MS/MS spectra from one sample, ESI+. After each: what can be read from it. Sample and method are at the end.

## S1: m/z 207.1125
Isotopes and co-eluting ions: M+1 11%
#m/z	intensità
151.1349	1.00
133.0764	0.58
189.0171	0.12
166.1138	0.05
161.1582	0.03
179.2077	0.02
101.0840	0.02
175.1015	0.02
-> The ion is C11H15N2O2+. Another ion of the same compound would help confirm this. Some main peaks are unassigned, so the spectrum may be mixed. Eluted at 887 s. CE 35.

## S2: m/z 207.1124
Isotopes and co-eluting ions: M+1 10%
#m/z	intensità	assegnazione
151.0853	1.00	C8H11N2O+
133.1048	0.60
189.0952	0.11
175.1454	0.04
190.1010	0.03
179.1371	0.03
166.1584	0.03
119.1574	0.03
161.1347	0.02
-> Best ion formula, uncertain: C11H15N2O2+. Another ion of the same compound would help confirm this. Eluted at 889 s. CE 35.

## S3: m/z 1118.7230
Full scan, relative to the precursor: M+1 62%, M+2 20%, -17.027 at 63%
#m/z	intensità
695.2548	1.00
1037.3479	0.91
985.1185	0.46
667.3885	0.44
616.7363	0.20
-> Best ion formula, uncertain: C60H96N9O11+. Another ion of the same compound would help confirm this. Eluted at 892 s. CE 35.

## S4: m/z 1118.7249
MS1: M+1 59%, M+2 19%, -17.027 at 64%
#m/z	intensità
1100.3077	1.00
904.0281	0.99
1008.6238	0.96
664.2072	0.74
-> Best ion formula, uncertain: C60H96N9O11+. Another ion of the same compound would help confirm this. Some main peaks are unassigned, so the spectrum may be mixed. Eluted at 895 s. CE 35.

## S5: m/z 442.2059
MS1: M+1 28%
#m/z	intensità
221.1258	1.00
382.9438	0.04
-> Reads as siloxane background ion. A better scan would help confirm this. Eluted at 906 s. CE 35.

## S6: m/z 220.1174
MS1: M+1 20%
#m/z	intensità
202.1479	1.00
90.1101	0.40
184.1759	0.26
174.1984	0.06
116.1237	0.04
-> The ion is C9H18NO5+. A better scan would help confirm this. Some main peaks are unassigned, so the spectrum may be mixed. Eluted at 908 s. CE 35.

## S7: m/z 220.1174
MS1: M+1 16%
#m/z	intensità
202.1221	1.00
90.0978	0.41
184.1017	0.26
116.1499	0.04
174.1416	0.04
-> The ion is C9H18NO5+. A better scan would help confirm this. Some main peaks are unassigned, so the spectrum may be mixed. Eluted at 910 s. CE 35.

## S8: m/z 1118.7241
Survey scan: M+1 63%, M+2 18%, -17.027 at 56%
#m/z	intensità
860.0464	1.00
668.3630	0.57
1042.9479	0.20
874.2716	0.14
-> Best ion formula, uncertain: C60H96N9O11+. Another ion of the same compound would help confirm this. Some main peaks are unassigned, so the spectrum may be mixed. Eluted at 915 s. CE 35.

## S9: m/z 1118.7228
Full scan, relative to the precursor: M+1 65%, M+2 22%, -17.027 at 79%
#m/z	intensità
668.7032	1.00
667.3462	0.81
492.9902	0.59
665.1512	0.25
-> Best ion formula, uncertain: C60H96N9O11+. Another ion of the same compound would help confirm this. Eluted at 919 s. CE 35.

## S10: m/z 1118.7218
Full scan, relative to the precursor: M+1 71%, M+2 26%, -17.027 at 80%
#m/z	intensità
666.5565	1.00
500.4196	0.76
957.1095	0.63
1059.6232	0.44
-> Best ion formula, uncertain: C60H96N9O11+. Another ion of the same compound would help confirm this. Eluted at 921 s. CE 35.

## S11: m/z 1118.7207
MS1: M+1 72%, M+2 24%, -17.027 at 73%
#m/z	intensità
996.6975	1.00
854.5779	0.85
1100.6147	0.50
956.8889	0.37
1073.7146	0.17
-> Best ion formula, uncertain: C60H96N9O11+. Another ion of the same compound would help confirm this. Eluted at 923 s. CE 35.

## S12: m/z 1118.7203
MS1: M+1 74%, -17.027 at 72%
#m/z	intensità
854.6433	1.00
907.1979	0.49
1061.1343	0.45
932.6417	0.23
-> Best ion formula, uncertain: C60H96N9O11+. Another ion of the same compound would help confirm this. Eluted at 925 s. CE 35.

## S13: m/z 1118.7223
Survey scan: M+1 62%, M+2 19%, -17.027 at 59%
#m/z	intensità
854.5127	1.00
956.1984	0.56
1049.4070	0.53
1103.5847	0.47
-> Best ion formula, uncertain: C60H96N9O11+. Another ion of the same compound would help confirm this. Some main peaks are unassigned, so the spectrum may be mixed. Eluted at 926 s. CE 35.

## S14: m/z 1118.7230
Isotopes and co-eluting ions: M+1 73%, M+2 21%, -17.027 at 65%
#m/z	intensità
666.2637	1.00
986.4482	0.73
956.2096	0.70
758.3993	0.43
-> Best ion formula, uncertain: C60H96N9O11+. Another ion of the same compound would help confirm this. Eluted at 935 s. CE 35.

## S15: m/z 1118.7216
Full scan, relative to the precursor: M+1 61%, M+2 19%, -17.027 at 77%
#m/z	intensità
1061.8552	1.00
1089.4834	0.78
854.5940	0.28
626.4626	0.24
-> Best ion formula, uncertain: C60H96N9O11+. Another ion of the same compound would help confirm this. Some main peaks are unassigned, so the spectrum may be mixed. Eluted at 937 s. CE 35.

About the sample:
Source given for the study: Brassica oleracea var. capitata
MS platform: LTQ-FT (Thermo Fisher Scientific)
This injection: tissue: leaf; cultivar: T-767; organism: Brassica oleracea var. capitata
Data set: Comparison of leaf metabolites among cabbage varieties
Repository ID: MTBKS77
